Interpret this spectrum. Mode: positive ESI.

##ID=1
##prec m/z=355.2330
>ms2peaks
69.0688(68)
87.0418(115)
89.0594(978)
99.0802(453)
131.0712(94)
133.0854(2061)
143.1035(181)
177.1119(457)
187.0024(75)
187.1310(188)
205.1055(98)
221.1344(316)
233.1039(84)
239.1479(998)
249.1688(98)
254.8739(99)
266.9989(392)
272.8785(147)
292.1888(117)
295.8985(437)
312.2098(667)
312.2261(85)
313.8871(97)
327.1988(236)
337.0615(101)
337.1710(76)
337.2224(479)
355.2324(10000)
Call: Tentative composition C16H35O8+. tR 4.4 min.
Candidates for C16H34O8 [M+H]+, with the chance of each: OCCOCCOCCOCCCCOCCOCCOCCO 21%; CCOCCOCCOCCOCCOCCOCCOCCO 10%; CCCCOC(O)COCCOCCOCCOCCOCCO 6%; OCCOCCOCCCCOC(O)CCCOCCOCCO 5%; CCC(COCCOCCOCCO)OCCOCCOCCO 5%; other 53%
Peak formulas, by exact mass: 355.2324: precursor; 337.2224: C16H33O7+; 327.1988: C14H31O8+; 249.1688: C12H25O5+; 239.1479: C10H23O6+; 187.1310: C10H19O3+; 177.1119: C8H17O4+; 133.0854: C6H13O3+; 99.0802: C6H11O+; 89.0594: C4H9O2+

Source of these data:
Organism: Escherichia coli
Mass spectrometer: TripleTOF 6600
Sample: time: 5 h (logarithmic phase); strain: W3110
Dataset: Multi-omics of E coli W3110 microbeMASST submission
Keywords: Lipidome, Metabolome, Growth phase, E. coli W3110
